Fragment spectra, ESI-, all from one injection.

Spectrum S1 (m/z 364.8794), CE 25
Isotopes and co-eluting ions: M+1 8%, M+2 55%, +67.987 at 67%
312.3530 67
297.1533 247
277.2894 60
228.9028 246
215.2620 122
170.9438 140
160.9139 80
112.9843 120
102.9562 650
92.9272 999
Reads as inorganic or metal-containing ion. This scan alone may not settle the call. RT 19.8 min.

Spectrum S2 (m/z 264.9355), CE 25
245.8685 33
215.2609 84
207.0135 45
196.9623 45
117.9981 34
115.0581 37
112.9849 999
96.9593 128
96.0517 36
Reads as inorganic or metal-containing ion. The spectrum may be mixed. RT 20.0 min.

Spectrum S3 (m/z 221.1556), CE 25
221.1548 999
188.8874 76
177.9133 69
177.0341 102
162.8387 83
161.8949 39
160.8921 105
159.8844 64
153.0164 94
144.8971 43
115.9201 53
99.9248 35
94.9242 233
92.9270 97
Ion formula probably C14H21O2-. The spectrum may be mixed. RT 19.8 min.

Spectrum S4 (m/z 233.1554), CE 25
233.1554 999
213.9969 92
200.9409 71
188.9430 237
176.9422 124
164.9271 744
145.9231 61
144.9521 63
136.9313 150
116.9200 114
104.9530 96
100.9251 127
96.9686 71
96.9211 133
Reads as inorganic or metal-containing ion. The spectrum may be mixed. RT 19.9 min.

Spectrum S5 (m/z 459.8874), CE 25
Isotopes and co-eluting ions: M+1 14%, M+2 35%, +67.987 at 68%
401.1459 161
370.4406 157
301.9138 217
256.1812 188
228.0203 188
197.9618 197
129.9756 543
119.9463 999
Reads as inorganic or metal-containing ion. RT 20.0 min.

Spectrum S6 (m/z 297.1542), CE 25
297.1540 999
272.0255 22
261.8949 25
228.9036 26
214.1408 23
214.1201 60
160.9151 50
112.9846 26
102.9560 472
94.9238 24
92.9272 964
Reads as inorganic or metal-containing ion. The spectrum may be mixed. RT 20.0 min.

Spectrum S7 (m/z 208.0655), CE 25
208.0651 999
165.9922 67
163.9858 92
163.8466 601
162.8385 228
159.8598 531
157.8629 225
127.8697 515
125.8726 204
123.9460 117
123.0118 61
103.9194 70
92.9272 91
Reads as inorganic or metal-containing ion. The spectrum may be mixed. RT 20.1 min.

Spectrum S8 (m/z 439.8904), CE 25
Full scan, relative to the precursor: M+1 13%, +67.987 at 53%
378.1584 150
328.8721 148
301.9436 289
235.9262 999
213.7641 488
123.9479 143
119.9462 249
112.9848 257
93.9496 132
Reads as inorganic or metal-containing ion. This scan alone may not settle the call. RT 19.9 min.

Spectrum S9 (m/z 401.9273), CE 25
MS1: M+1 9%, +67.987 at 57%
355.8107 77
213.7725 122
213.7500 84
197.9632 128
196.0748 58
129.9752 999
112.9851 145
Probably not a sample metabolite as such: salt cluster ion, C5H5NO13Na5-. This scan alone may not settle the call. RT 20.1 min.

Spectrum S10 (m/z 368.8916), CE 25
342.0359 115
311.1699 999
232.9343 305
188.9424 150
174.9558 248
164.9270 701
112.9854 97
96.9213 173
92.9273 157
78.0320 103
Reads as inorganic or metal-containing ion. The spectrum may be mixed. RT 19.9 min.

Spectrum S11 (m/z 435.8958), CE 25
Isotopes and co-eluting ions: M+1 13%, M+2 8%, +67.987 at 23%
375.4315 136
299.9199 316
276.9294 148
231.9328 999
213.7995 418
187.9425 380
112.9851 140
Reads as inorganic or metal-containing ion. RT 19.9 min.

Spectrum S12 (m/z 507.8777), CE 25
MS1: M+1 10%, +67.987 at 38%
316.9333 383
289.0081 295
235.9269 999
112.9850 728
Reads as inorganic or metal-containing ion. RT 20.0 min.

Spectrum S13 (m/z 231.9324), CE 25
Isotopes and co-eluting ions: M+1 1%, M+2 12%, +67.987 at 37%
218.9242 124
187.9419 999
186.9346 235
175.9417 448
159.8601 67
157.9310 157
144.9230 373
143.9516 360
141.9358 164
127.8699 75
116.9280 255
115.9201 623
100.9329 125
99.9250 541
Reads as inorganic or metal-containing ion. RT 19.8 min.

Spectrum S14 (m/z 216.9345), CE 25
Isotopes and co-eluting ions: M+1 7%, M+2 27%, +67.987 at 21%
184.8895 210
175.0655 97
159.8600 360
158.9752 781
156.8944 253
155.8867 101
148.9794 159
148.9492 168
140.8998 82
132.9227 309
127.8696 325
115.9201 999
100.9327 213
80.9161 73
Reads as inorganic or metal-containing ion. RT 19.8 min.

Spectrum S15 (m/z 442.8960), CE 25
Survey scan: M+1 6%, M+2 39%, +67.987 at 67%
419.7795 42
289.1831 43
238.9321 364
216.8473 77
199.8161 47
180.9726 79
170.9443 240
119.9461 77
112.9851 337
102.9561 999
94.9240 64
Reads as inorganic or metal-containing ion. RT 20.0 min.

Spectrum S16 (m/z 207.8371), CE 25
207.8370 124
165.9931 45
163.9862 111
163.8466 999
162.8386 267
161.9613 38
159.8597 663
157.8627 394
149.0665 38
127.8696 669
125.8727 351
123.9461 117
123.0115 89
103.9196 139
Reads as inorganic or metal-containing ion. RT 19.9 min.

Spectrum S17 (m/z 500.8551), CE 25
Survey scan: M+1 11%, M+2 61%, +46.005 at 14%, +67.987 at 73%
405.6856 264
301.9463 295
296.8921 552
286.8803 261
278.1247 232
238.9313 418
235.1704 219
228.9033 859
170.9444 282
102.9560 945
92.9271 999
Reads as inorganic or metal-containing ion. RT 19.9 min.

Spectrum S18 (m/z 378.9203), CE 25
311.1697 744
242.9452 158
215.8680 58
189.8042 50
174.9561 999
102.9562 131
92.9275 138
Reads as inorganic or metal-containing ion. The spectrum may be mixed. RT 19.9 min.

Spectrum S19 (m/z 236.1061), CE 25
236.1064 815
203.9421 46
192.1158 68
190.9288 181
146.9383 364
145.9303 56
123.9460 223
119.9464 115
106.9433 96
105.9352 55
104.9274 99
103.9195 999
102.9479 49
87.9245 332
Reads as inorganic or metal-containing ion. The spectrum may be mixed. RT 19.8 min.

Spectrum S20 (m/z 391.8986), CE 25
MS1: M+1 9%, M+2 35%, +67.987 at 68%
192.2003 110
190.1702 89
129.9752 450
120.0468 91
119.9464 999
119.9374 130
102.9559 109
Reads as inorganic or metal-containing ion. RT 20.1 min.

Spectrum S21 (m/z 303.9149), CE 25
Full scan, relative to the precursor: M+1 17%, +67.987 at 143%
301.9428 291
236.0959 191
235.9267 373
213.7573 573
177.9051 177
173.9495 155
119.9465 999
Reads as inorganic or metal-containing ion. RT 19.8 min.

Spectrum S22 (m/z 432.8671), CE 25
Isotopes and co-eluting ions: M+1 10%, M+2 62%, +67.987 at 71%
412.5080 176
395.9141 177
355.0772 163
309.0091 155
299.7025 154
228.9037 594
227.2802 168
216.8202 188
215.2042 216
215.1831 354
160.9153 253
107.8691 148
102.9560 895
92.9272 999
Reads as inorganic or metal-containing ion. RT 20.1 min.

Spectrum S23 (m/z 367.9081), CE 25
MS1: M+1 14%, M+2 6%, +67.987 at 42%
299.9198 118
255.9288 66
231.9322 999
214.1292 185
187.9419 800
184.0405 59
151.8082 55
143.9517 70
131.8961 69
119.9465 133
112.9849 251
Reads as inorganic or metal-containing ion. RT 19.9 min.

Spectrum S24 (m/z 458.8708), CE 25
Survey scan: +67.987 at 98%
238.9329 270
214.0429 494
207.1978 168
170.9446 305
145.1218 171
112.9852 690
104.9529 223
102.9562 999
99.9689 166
Reads as inorganic or metal-containing ion. RT 19.7 min.

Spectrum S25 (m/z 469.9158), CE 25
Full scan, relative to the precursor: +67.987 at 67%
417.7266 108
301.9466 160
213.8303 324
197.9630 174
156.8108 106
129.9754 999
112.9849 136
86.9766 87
Probably not a sample metabolite as such: salt cluster ion, C6H6NO15Na6-. RT 19.8 min.

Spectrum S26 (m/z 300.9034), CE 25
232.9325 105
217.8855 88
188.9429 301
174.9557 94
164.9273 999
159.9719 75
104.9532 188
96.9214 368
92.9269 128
Reads as inorganic or metal-containing ion. The spectrum may be mixed. RT 20.0 min.

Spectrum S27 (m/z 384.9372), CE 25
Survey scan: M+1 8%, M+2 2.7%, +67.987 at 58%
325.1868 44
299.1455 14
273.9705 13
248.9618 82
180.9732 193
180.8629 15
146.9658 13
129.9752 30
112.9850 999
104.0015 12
Probably not a sample metabolite as such: salt cluster ion, C6O6F9Na2-. RT 19.8 min.

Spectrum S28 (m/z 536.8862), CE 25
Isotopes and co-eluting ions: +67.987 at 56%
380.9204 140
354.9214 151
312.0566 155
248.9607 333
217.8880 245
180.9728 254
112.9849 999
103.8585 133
Reads as inorganic or metal-containing ion. RT 19.9 min.

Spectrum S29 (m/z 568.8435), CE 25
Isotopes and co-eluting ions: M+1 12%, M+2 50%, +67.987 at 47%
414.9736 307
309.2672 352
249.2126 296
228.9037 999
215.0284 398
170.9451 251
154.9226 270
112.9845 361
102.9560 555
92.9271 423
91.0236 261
Reads as inorganic or metal-containing ion. RT 19.8 min.

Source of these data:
Source: Homo sapiens
Instrument: ABI Sciex 6600 TripleTOF
Study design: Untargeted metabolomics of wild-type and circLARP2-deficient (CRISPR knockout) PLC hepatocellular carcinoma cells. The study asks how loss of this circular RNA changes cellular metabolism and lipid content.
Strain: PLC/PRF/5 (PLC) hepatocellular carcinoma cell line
Genotype: wild type
Material: Cultured cells
This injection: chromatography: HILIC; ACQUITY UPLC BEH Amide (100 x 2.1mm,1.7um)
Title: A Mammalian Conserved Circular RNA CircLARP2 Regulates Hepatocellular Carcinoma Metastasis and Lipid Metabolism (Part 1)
